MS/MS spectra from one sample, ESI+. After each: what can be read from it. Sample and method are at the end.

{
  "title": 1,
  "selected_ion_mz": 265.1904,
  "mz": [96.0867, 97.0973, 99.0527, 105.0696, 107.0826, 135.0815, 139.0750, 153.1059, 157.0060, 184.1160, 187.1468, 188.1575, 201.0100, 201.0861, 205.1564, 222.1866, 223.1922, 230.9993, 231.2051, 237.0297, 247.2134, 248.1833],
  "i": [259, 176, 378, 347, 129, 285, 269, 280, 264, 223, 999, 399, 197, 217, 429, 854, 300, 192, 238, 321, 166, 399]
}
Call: By mass alone: 135.0815 C9H11O+, 105.0696 C8H9+. tR 236 s.

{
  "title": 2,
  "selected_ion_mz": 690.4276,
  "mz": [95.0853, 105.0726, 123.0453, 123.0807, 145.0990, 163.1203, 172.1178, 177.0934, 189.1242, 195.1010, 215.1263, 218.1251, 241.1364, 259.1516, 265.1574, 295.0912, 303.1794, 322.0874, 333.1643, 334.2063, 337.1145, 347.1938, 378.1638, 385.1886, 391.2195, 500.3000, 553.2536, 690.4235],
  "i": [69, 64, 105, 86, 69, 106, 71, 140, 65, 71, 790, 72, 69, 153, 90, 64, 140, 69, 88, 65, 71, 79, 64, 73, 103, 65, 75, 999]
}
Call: By mass alone: 172.1178 C6H14N5O+, 95.0853 C7H11+. tR 238 s.

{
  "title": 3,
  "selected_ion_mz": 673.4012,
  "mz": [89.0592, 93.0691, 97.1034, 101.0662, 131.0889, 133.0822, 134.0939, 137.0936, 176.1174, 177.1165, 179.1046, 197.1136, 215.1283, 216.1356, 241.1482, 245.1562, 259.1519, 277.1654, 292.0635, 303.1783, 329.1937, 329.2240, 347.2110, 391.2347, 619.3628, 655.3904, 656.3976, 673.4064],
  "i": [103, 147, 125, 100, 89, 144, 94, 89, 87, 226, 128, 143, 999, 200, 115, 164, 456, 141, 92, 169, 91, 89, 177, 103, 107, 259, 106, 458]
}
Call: Neutral losses: H2O to 655.3904. By mass alone: 89.0592 C4H9O2+. tR 238 s.

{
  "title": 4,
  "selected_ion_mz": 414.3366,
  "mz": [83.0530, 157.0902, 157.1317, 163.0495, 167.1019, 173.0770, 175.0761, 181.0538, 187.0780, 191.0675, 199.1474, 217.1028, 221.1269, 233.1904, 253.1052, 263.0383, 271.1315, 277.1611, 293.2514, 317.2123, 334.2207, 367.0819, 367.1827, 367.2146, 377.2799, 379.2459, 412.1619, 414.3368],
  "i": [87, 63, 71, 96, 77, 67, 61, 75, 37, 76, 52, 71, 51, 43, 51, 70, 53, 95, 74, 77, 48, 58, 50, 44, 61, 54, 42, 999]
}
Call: Best ion formula, uncertain: C27H44NO2+. tR 240 s.

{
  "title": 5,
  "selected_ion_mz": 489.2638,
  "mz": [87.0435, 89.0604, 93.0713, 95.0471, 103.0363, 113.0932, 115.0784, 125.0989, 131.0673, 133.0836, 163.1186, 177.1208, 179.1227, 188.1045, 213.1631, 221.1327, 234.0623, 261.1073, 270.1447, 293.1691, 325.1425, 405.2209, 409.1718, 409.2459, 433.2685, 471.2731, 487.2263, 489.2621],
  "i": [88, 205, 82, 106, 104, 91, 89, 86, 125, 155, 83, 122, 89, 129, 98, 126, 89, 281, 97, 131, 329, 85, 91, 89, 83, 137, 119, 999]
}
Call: Best ion formula, uncertain: C22H42NaO10+. The call may need more than this one scan. tR 241 s.

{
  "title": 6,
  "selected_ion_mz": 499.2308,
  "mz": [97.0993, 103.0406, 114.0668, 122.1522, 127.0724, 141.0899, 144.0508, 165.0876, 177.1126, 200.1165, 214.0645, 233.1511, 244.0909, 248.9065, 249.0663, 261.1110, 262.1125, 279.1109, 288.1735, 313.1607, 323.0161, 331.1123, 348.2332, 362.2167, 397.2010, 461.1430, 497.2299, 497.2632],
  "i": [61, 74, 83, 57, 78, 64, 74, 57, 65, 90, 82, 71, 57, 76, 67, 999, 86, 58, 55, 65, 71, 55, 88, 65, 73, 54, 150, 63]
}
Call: Best ion formula, uncertain: C26H36NaO8+. A better scan would help confirm this. (p = 0.78). tR 244 s.
Assigned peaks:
  m/z 127.0724 C5H12NaO2+
  m/z 141.0899 C8H13O2+
  m/z 165.0876 C8H14NaO2+
  m/z 177.1126 C8H17O4+
  m/z 233.1511 C13H22NaO2+
  m/z 331.1123 C16H20NaO6+ (C10H16O2 lost)

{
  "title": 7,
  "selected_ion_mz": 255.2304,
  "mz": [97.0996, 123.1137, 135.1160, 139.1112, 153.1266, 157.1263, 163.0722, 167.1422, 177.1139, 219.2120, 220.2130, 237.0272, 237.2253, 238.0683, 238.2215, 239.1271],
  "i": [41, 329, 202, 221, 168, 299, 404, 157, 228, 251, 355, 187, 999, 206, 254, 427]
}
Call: C16H31O2+; most likely C16H30O2 as [M+H]+. No structure assigned. Some main peaks are unassigned, so the spectrum may be mixed. tR 245 s.

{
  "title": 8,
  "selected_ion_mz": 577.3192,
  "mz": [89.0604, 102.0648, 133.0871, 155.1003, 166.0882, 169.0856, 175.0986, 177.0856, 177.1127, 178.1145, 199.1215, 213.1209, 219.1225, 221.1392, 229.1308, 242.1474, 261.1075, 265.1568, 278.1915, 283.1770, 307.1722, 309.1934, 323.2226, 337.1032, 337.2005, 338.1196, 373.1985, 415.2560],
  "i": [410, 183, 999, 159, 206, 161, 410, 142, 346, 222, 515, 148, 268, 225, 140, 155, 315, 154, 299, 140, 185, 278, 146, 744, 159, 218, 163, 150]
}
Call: By mass alone: 102.0648 C3H8N3O+, 89.0604 C4H9O2+. Possible markers: 89.0604 (polyethylene glycol unit). tR 246 s.

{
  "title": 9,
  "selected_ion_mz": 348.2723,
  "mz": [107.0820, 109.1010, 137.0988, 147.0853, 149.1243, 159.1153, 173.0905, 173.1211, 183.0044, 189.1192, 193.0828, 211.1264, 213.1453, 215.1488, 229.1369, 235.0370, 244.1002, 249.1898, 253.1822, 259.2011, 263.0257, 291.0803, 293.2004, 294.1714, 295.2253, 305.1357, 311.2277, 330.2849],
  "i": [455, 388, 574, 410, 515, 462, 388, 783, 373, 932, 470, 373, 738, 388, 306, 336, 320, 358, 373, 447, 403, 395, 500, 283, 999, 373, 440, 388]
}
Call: Composition C18H38NO5+; not identified further. A better scan would help confirm this. Some main peaks are unassigned, so the spectrum may be mixed. tR 251 s.

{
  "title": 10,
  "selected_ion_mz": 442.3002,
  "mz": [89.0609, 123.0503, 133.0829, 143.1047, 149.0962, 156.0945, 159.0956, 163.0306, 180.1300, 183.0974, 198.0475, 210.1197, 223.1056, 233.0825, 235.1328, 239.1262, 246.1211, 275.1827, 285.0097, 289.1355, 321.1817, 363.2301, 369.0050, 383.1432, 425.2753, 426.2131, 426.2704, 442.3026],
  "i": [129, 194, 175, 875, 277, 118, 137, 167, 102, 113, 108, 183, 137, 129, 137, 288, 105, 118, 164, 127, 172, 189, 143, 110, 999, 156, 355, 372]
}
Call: Neutral losses: NH3 to 425.2753. By mass alone: 89.0609 C4H9O2+. tR 254 s.

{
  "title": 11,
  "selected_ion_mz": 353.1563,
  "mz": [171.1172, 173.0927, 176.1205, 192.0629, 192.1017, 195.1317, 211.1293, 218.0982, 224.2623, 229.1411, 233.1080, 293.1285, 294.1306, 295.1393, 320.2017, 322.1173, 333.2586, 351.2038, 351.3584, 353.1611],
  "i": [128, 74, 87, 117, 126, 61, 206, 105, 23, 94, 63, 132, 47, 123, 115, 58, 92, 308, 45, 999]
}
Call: Neutral losses: C6H12O6 to 173.0927. By mass alone: 171.1172 C13H15+. tR 255 s.

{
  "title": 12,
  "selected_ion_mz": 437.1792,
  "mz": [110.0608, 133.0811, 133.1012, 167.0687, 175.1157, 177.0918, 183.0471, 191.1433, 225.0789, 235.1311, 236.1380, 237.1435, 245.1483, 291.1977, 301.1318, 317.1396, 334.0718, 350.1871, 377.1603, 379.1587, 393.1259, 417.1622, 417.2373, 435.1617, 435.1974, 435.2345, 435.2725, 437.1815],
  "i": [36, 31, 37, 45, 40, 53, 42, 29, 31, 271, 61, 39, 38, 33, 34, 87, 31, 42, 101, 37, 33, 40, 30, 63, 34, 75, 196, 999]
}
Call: Best ion formula, uncertain: C20H30NaO9+. A better scan would help confirm this. tR 256 s.

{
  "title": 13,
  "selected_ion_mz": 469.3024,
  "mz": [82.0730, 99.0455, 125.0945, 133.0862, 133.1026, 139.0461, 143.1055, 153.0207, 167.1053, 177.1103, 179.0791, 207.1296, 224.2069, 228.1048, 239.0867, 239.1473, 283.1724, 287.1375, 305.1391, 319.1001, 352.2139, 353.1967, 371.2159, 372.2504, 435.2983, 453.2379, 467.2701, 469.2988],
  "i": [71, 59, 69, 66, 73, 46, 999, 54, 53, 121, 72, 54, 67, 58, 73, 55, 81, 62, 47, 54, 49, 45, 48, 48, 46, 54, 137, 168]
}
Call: Best ion formula, uncertain: C22H45O10+. A better scan would help confirm this. (p = 0.75). tR 256 s.
Assigned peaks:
  m/z 133.0862 C6H13O3+
  m/z 143.1055 C8H15O2+
  m/z 167.1053 C10H15O2+
  m/z 239.1473 C10H23O6+
  m/z 283.1724 C12H27O7+ (C10H18O3 lost)
  m/z 353.1967 C19H29O6+ (C3H16O4 lost)
  m/z 469.2988 C22H45O10+ precursor
Ranked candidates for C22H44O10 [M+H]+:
  CCC(C)(C)C(=O)OCCOCCOCCOCCOCCOCCOCCOCCO (0.10)
  CCCCCC(=O)OCCOCCOCCOCCOCCOCCOCCOCCO (0.03)
  none of these (0.87)

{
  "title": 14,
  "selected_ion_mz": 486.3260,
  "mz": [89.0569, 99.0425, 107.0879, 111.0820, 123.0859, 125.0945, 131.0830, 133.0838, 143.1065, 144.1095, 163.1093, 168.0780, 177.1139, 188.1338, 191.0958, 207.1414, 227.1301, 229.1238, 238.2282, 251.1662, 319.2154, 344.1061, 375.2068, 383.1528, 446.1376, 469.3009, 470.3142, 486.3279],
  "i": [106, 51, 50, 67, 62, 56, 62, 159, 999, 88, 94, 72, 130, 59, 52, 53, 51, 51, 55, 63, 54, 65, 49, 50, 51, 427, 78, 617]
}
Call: Best ion formula, uncertain: C22H48NO10+. Another ion of the same compound would help confirm this. (p = 0.63). tR 256 s.
Assigned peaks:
  m/z 143.1065 C8H15O2+
  m/z 229.1238 C15H17O2+
  m/z 469.3009 C22H45O10+ (NH3 lost)
  m/z 486.3279 C22H48NO10+ precursor

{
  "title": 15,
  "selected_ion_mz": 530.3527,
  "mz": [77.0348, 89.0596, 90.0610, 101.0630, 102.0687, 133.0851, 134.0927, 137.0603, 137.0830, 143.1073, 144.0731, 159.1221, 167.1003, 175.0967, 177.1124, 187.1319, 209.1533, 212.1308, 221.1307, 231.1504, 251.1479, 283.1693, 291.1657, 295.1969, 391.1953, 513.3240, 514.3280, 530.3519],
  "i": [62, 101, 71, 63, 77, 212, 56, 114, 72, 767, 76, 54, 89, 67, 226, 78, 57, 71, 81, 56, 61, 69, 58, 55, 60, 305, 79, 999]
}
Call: Best ion formula, uncertain: C24H52NO11+. A better scan would help confirm this. (p = 0.83). tR 259 s.
Assigned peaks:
  m/z 89.0596 C4H9O2+
  m/z 133.0851 C6H13O3+
  m/z 137.0603 C8H9O2+
  m/z 143.1073 C8H15O2+
  m/z 175.0967 C8H15O4+
  m/z 177.1124 C8H17O4+
  m/z 187.1319 C10H19O3+
  m/z 209.1533 C13H21O2+
  m/z 221.1307 C17H17+
  m/z 251.1479 C11H23O6+
  m/z 283.1693 C19H23O2+
  m/z 513.3240 C24H49O11+ (NH3 lost)
  m/z 530.3519 C24H52NO11+ precursor

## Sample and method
Species: Homo sapiens
MS platform: maXis
Preparation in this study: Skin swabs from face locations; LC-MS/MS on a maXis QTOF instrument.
Material: facial skin swab
Time: day 1, 8 hours after first use
Treatment: Colgate facial cleanser
Project: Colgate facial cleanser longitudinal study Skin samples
Tags: Facial cleanser, skin, temporal
MassIVE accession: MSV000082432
